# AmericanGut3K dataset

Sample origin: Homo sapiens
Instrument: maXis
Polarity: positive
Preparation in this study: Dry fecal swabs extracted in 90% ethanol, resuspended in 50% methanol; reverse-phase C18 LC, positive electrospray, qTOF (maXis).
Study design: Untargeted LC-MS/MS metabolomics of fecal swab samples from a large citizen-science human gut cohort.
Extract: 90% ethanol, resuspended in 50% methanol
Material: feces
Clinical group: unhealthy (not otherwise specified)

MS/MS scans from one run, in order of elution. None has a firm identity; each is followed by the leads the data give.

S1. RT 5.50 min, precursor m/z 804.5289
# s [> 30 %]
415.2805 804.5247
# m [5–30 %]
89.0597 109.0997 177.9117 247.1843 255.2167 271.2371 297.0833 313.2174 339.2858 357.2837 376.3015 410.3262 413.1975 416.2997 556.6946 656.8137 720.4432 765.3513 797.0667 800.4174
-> Low-mass fragments fit 89.0597 C4H9O2+. No confident formula. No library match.

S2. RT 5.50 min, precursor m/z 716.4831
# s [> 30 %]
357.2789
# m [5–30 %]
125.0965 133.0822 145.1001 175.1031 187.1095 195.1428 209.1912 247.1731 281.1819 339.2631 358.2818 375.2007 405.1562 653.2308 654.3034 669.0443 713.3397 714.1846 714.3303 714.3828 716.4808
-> Low-mass fragments fit 145.1001 C11H13+, 125.0965 C8H13O+. No confident formula. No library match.

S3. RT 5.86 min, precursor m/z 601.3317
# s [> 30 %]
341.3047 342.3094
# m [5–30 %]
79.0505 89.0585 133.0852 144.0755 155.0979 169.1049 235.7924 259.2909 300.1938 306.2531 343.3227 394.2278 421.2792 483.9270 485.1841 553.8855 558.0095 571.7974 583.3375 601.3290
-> Probably LPI 18:0, C27H53O12P, as [M+H]+.
Peak assignments: m/z 601.3290 C27H54O12P+ precursor; m/z 421.2792 C21H41O8+; m/z 341.3047 C21H41O3+; m/z 306.2531 C20H34O2+•; m/z 133.0852 C6H13O3+; m/z 89.0585 C4H9O2+
